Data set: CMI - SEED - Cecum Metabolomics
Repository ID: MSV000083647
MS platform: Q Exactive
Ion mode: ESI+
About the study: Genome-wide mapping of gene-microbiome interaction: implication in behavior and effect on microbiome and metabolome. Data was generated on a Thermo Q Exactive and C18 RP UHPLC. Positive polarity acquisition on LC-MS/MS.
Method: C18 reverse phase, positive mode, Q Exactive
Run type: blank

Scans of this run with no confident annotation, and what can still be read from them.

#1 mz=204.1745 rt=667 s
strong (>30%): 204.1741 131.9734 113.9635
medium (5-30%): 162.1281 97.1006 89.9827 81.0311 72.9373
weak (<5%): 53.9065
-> Ion formula probably C14H22N+. This spectrum alone may not be enough to confirm it. Much of the strong signal is not assigned to this ion.

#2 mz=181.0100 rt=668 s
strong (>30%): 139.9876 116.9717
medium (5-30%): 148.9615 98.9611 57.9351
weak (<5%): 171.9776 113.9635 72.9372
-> Reads as inorganic or metal-containing ion.

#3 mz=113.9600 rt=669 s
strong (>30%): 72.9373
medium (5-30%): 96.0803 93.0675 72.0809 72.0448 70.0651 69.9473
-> Reads as inorganic or metal-containing ion. This scan alone may not settle the call.
